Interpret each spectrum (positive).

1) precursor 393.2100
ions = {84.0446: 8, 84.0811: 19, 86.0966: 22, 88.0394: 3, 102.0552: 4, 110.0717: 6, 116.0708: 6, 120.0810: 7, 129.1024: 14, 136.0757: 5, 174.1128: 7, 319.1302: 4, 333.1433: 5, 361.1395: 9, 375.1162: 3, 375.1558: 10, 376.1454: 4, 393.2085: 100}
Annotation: By mass alone: 174.1128 C8H16NO3+, 136.0757 C8H10NO+, 129.1024 C6H13N2O+, 120.0810 C8H10N+, 116.0708 C5H10NO2+, 102.0552 C4H8NO2+, 88.0394 C3H6NO2+, 86.0966 C5H12N+, 84.0811 C5H10N+, 84.0446 C4H6NO+. Often a marker: 136.0757 (tyrosine immonium), 120.0810 (phenylalanine immonium), 86.0966 (leucine or isoleucine immonium); isomers are possible. Observed at 3.6 min.

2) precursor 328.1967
ions = {87.0442: 2, 89.0598: (28, "C4H9O2+ (*CCOCCO)"), 117.0547: (100, "C5H9O3+"), 133.0860: (16, "C6H13O3+ (*CCOCCOCCO)"), 161.0810: (8, "C7H13O4+"), 177.1123: (6, "C8H17O4+ (*CCOCCOCCOCCO)"), 311.1698: (15, "C13H27O8+ (NH3 lost)")}
Annotation: Likely COC(=O)COCCOCCOCCOCCOCCO (C13H26O8, [M+NH4]+). Likely class: Carboxylic acids and derivatives. Observed at 3.8 min.
Ranked candidates for C13H26O8 [M+NH4]+: COC(=O)COCCOCCOCCOCCOCCO (73%); something else (27%)

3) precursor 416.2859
ions = {84.0810: 3, 86.0966: 4, 87.0442: 4, 89.0599: (100, "C4H9O2+"), 131.0702: 2, 133.0861: (86, "C6H13O3+"), 177.1124: (32, "C8H17O4+"), 221.1388: (5, "C10H21O5+"), 239.1492: 3, 283.1752: (6, "C12H27O7+"), 327.2018: (6, "C14H31O8+ (C4H11NO lost)"), 371.2281: (51, "C16H35O9+ (C2H7N lost)"), 381.1152: 2, 416.2857: (9, "C18H42NO9+ precursor")}
Annotation: Likely formula C18H38O9 ([M+NH4]+, ion C18H42NO9+). Likely class: Organooxygen compounds. Observed at 3.6 min.
Ranked candidates for C18H38O9 [M+NH4]+: 3,6,9,12,15,18,21,24-octaoxahexacosan-1-ol, CCOCCOCCOCCOCCOCCOCCOCCOCCO (41%); something else (59%)

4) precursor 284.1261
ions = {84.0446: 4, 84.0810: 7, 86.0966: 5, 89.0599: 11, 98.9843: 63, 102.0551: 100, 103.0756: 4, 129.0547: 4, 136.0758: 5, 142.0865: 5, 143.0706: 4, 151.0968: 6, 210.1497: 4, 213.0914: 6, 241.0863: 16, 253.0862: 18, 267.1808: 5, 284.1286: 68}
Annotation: By mass alone: 151.0968 C6H15O4+, 142.0865 C7H12NO2+, 136.0758 C8H10NO+, 102.0551 C4H8NO2+, 89.0599 C4H9O2+, 86.0966 C5H12N+, 84.0810 C5H10N+. Candidate ion formulas, none certain: C10H23NO6P+ (score 0.27, explains 77%). Observed at 3.6 min.

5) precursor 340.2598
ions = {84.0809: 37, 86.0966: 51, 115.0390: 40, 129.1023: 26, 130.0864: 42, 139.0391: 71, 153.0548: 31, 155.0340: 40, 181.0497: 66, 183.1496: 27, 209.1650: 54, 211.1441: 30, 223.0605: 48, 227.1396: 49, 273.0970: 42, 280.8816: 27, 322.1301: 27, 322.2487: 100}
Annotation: Losses from the precursor: H2O to 322.2487. By mass alone: 153.0548 C8H9O3+, 139.0391 C7H7O3+, 130.0864 C6H12NO2+, 129.1023 C6H13N2O+, 115.0390 C5H7O3+, 86.0966 C5H12N+, 84.0809 C5H10N+. Often a marker: 86.0966 (leucine or isoleucine immonium), 84.0809 (lysine or pipecolate immonium); isomers are possible. Observed at 3.7 min.

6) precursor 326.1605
ions = {84.0809: (13, "C5H10N+"), 85.0651: (9, "C5H9O+"), 86.0966: (20, "C5H12N+"), 88.0394: (34, "C3H6NO2+"), 120.0809: (9, "C8H10N+"), 129.1022: 8, 174.0912: (7, "C11H12NO+"), 175.0754: (10, "C11H11O2+"), 199.9655: 9, 206.1179: (9, "C12H16NO2+"), 207.1013: (11, "C12H15O3+"), 214.0647: 69, 234.1132: (8, "C13H16NO3+ (C3H8O3 lost)"), 252.1228: (8, "C13H18NO4+ (C3H6O2 lost)"), 266.1389: (19, "C14H20NO4+ (C2H4O2 lost)"), 280.8816: 20, 308.1127: 9, 326.1604: (100, "C16H24NO6+ precursor")}
Annotation: Ion formula probably C16H24NO6+. Observed at 3.7 min.

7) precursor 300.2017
ions = {84.0809: 4, 86.0965: 5, 87.0442: (100, "C4H7O2+"), 131.0704: (20, "C6H11O3+"), 219.1229: (25, "C10H19O5+ (C2H11NO2 lost)"), 237.1334: (8, "C10H21O6+ (C2H9NO lost)"), 268.1539: 12}
Annotation: [M+NH4]+ of C12H26O7; best candidate, uncertain: Hexaethylene glycol, OCCOCCOCCOCCOCCOCCO. Observed at 3.7 min.
Ranked candidates for C12H26O7 [M+NH4]+: Hexaethylene glycol, OCCOCCOCCOCCOCCOCCO (60%); something else (40%)

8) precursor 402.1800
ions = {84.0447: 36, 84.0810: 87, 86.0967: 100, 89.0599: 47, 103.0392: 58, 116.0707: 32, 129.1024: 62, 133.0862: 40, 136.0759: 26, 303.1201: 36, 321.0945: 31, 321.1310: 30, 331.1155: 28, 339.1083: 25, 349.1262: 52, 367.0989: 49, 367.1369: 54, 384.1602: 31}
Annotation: Likely calcium adduct ion: CaC17H32NO7+. A better scan would help confirm this. Observed at 3.6 min.

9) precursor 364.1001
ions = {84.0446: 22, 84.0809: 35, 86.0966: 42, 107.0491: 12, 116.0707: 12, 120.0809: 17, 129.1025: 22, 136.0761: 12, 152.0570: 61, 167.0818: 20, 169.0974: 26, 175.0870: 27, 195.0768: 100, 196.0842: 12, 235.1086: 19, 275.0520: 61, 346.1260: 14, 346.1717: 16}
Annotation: By mass alone: 169.0974 C8H13N2O2+, 167.0818 C8H11N2O2+, 136.0761 C8H10NO+, 129.1025 C6H13N2O+, 120.0809 C8H10N+, 116.0707 C5H10NO2+, 107.0491 C7H7O+, 86.0966 C5H12N+, 84.0809 C5H10N+, 84.0446 C4H6NO+. Often a marker: 120.0809 (phenylalanine immonium), 86.0966 (leucine or isoleucine immonium), 84.0809 (lysine or pipecolate immonium); isomers are possible. Candidate ion formulas, none certain: C13H22N3O5S2+ (score 0.33, explains 92%). Observed at 3.6 min.

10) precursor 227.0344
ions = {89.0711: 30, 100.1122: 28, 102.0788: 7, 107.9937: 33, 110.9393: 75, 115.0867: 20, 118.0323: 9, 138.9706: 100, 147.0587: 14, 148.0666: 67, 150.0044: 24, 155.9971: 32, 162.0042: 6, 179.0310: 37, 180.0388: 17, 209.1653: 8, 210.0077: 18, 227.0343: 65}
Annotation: Losses from the precursor: NH3 to 210.0077, CH4S to 179.0310. By mass alone: 89.0711 C3H9N2O+. Observed at 3.7 min.

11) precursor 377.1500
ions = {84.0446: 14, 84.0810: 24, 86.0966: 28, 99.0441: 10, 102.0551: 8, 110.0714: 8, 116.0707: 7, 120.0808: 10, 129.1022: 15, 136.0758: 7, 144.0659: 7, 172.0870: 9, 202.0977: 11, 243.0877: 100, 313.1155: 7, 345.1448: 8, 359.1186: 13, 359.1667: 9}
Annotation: By mass alone: 172.0870 C10H10N3+, 144.0659 C6H10NO3+, 136.0758 C8H10NO+, 129.1022 C6H13N2O+, 120.0808 C8H10N+, 116.0707 C5H10NO2+, 110.0714 C5H8N3+, 102.0551 C4H8NO2+, 99.0441 C5H7O2+, 86.0966 C5H12N+, 84.0810 C5H10N+, 84.0446 C4H6NO+. Often a marker: 86.0966 (leucine or isoleucine immonium), 84.0810 (lysine or pipecolate immonium); isomers are possible. Observed at 3.8 min.

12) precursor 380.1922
ions = {84.0446: (8, "C4H6NO+"), 84.0810: (16, "C5H10N+"), 85.0286: (8, "C4H5O2+"), 86.0602: (9, "C4H8NO+"), 86.0966: (18, "C5H12N+"), 88.0759: (8, "C4H10NO+"), 98.0601: (10, "C5H8NO+"), 116.0707: (6, "C5H10NO2+"), 129.1024: 11, 130.0865: (14, "C6H12NO2+"), 155.0337: (6, "C7H7O4+"), 179.0705: (6, "C10H11O3+"), 207.0654: (27, "C11H11O4+"), 224.0920: 11, 225.0751: 6, 284.1128: (17, "C13H18NO6+ (C3H12O3 lost)"), 316.1395: (100, "C14H22NO7+ (C2H8O2 lost)"), 348.1648: (18, "C15H26NO8+ (CH4O lost)")}
Annotation: Likely formula C16H29NO9 ([M+H]+, ion C16H30NO9+). Observed at 3.6 min.

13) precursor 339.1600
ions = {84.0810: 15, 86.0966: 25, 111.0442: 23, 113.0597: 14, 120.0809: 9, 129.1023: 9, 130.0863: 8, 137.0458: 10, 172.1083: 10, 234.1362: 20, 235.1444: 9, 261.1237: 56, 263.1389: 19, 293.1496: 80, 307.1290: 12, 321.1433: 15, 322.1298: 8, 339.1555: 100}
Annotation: By mass alone: 172.1083 C7H14N3O2+, 137.0458 C5H5N4O+, 130.0863 C6H12NO2+, 129.1023 C6H13N2O+, 120.0809 C8H10N+, 113.0597 C6H9O2+, 111.0442 C6H7O2+, 86.0966 C5H12N+, 84.0810 C5H10N+. Often a marker: 86.0966 (leucine or isoleucine immonium), 84.0810 (lysine or pipecolate immonium); isomers are possible. Observed at 3.6 min.

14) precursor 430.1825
ions = {84.0445: (44, "C4H6NO+"), 116.0707: (7, "C5H10NO2+"), 122.0600: (4, "C7H8NO+"), 144.0656: (100, "C6H10NO3+"), 149.0711: 3, 150.0551: (9, "C8H8NO2+"), 182.0813: (17, "C9H12NO3+"), 209.0922: (13, "C10H13N2O3+"), 210.0762: (8, "C10H12NO4+"), 227.1029: (11, "C10H15N2O4+"), 237.0871: 3, 255.0977: 3, 269.1132: (39, "C12H17N2O5+"), 270.0970: 3, 287.1236: (9, "C12H19N2O6+"), 338.1345: 3, 370.1611: (6, "C16H24N3O7+ (C2H4O2 lost)"), 430.1811: (7, "C18H28N3O9+ precursor")}
Annotation: Ion formula probably C18H28N3O9+. Observed at 3.7 min.

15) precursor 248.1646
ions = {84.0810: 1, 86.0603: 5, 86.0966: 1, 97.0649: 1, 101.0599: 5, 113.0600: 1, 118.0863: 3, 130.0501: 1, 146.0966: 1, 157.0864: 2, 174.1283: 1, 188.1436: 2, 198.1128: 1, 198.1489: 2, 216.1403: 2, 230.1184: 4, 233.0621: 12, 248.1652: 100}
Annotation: The ion is C15H22NO2+. Observed at 3.6 min.

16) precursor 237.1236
ions = {86.0966: (12, "C5H12N+"), 89.0598: 4, 103.0755: (12, "C5H11O2+"), 117.0911: (4, "C6H13O2+"), 120.0809: (100, "C8H10N+"), 121.0650: 4, 133.0862: 4, 158.0148: 4, 160.0683: 5, 163.0754: (6, "C10H11O2+ (C2H6N2O lost)"), 164.1073: (5, "C10H14NO+ (C2H3NO2 lost)"), 177.1028: (29, "C10H13N2O+ (C2H4O2 lost)"), 177.1389: 4, 180.1021: (53, "C10H14NO2+ (C2H3NO lost)"), 192.1018: (7, "C11H14NO2+ (CH3NO lost)"), 205.1339: 30, 219.1152: 4, 237.1246: (25, "C12H17N2O3+ precursor")}
Annotation: Tentatively methyl (2S)-2-[(2-aminoacetyl)amino]-3-phenylpropanoate, COC(=O)C(Cc1ccccc1)NC(=O)CN or a related isomer (C12H16N2O3, [M+H]+). Likely class: Carboxylic acids and derivatives. Observed at 3.8 min.
Ranked candidates for C12H16N2O3 [M+H]+: methyl (2S)-2-[(2-aminoacetyl)amino]-3-phenylpropanoate, COC(=O)C(Cc1ccccc1)NC(=O)CN (52%); something else (48%)

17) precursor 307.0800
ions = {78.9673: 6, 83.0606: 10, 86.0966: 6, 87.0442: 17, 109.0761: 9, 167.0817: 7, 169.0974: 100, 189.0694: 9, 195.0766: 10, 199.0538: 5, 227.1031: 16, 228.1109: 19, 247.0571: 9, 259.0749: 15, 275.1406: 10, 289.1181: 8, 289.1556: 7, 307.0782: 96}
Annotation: By mass alone: 169.0974 C8H13N2O2+, 167.0817 C8H11N2O2+, 109.0761 C6H9N2+, 87.0442 C4H7O2+, 86.0966 C5H12N+, 83.0606 C4H7N2+. Observed at 3.6 min.

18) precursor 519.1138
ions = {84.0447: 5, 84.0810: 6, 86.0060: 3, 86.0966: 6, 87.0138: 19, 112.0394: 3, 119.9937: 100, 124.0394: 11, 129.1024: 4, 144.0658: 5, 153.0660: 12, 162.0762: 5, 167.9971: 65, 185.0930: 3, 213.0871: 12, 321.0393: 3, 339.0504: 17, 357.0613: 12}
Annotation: Losses from the precursor: C6H10O5 to 357.0613, C6H12O6 to 339.0504. By mass alone: 162.0762 C6H12NO4+, 153.0660 C7H9N2O2+, 124.0394 C6H6NO2+, 86.0966 C5H12N+, 84.0810 C5H10N+. Observed at 3.7 min.

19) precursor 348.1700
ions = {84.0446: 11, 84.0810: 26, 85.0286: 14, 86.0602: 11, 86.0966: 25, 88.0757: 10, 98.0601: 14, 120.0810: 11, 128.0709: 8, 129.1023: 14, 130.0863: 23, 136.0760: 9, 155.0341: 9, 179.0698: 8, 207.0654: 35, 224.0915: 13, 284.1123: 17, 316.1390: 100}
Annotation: Likely calcium adduct ion: CaC14H30NO6+. Observed at 3.6 min.

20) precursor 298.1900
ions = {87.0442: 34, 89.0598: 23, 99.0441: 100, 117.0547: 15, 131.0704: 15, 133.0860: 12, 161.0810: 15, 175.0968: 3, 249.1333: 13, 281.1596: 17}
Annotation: By mass alone: 133.0860 C6H13O3+, 89.0598 C4H9O2+, 87.0442 C4H7O2+. Often a marker: 89.0598 (polyethylene glycol unit); isomers are possible. Observed at 3.8 min.

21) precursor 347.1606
ions = {84.0810: (4, "C5H10N+"), 86.0965: (4, "C5H12N+"), 214.1098: 2, 241.0975: (19, "C14H13N2O2+"), 242.1049: 6, 255.1140: (4, "C15H15N2O2+ (C3H8O3 lost)"), 283.1078: (5, "C16H15N2O3+ (C2H8O2 lost)"), 287.1386: (5, "C16H19N2O3+ (C2H4O2 lost)"), 315.1336: (100, "C17H19N2O4+ (CH4O lost)"), 347.1610: (43, "C18H23N2O5+ precursor")}
Annotation: Tentatively COc1cc(-c2nc3c(n2O)C(=O)CC(C)(C)C3)cc(OC)c1OC or a related isomer (C18H22N2O5, [M+H]+). Observed at 3.7 min.

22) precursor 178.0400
ions = {86.0965: 1, 88.0218: 2, 105.0700: 1, 115.0542: 1, 122.0965: 2, 123.0680: 4, 136.0758: 4, 137.0838: 2, 142.0648: 1, 143.0731: (51, "C10H9N+•"), 149.0841: 1, 151.0313: 1, 160.0756: 2, 162.0911: 1, 163.0991: 2, 178.0417: (100, "C10H9ClN+ precursor")}
Annotation: Likely formula C10H8ClN ([M+H]+, ion C10H9ClN+). Observed at 3.8 min.
Ranked candidates for C10H8ClN [M+H]+: 5-chloro-3-ethenyl-1H-indole, C=Cc1c[nH]c2ccc(Cl)cc12 (12%); 4-chloro-2-phenyl-1H-pyrrole, Clc1c[nH]c(-c2ccccc2)c1 (11%); something else (77%)

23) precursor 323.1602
ions = {84.0447: (7, "C4H6NO+"), 84.0810: (48, "C5H10N+"), 86.0966: (20, "C5H12N+"), 120.0810: (7, "C8H10N+"), 129.1022: (12, "C6H13N2O+"), 144.1021: (31, "C7H14NO2+"), 161.1286: (19, "C7H17N2O2+"), 163.0391: (14, "C9H7O3+"), 177.0549: (6, "C10H9O3+"), 245.1302: 9, 249.1236: (9, "C13H17N2O3+ (C3H6O2 lost)"), 263.1378: 6, 273.1233: (22, "C15H17N2O3+ (CH6O2 lost)"), 287.1396: (6, "C16H19N2O3+ (2 H2O lost)"), 291.1339: (16, "C15H19N2O4+ (CH4O lost)"), 305.1116: 9, 305.1493: (35, "C16H21N2O4+ (H2O lost)"), 323.1605: (100, "C16H23N2O5+ precursor")}
Annotation: Tentatively COC(=O)C(CCCCN)NC(=O)C=Cc1ccc(O)c(O)c1 or a related isomer (C16H22N2O5, [M+H]+). Observed at 3.6 min.

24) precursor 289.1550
ions = {86.0966: 3, 176.0919: 5, 214.1102: 3, 229.1340: (11, "C14H17N2O+ (C2H4O2 lost)"), 242.1051: 3, 257.1287: (100, "C15H17N2O2+ (CH4O lost)"), 289.1550: (27, "C16H21N2O3+ precursor")}
Annotation: [M+H]+ of C16H20N2O3; best candidate, uncertain: COC(=O)c1ccc(C)cc1C1=NC(C)(C(C)C)C(=O)N1. Observed at 3.7 min.
Ranked candidates for C16H20N2O3 [M+H]+: COC(=O)c1ccc(C)cc1C1=NC(C)(C(C)C)C(=O)N1 (62%); Imazamethabenz methyl (meta), COC(=O)c1cc(C)ccc1C1=NC(C)(C(C)C)C(=O)N1 (16%); Rollipyrrole, C=CC1=C(C)C(=O)NC1(C=C1NC(=O)C(CC)=C1C)OC (6%); CCC1=C(C)C(=O)NC1=Cc1[nH]c(C)c(C(=O)OC)c1C (4%); something else (12%)

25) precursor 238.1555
ions = {84.0810: (1, "C5H10N+"), 86.0965: (1, "C5H12N+"), 120.0809: (1, "C8H10N+"), 178.0858: (1, "C10H12NO2+ (C2H8N2 lost)"), 178.1341: (20, "C10H16N3+ (C2H4O2 lost)"), 178.1595: 1, 190.0610: 1, 192.1016: 1, 206.0811: 1, 206.1174: 1, 220.0964: 1, 220.1317: 1, 238.1545: (100, "C12H20N3O2+ precursor")}
Annotation: Ion formula probably C12H20N3O2+. This ion alone may not settle the call. Observed at 3.6 min.

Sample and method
Source given for the study: environmental samples
MS platform: Q Exactive
Preparation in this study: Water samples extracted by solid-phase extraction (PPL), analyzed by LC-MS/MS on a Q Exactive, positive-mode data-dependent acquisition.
Extract: solid-phase extraction (PPL)
Setting: coral reef, Moorea
Material: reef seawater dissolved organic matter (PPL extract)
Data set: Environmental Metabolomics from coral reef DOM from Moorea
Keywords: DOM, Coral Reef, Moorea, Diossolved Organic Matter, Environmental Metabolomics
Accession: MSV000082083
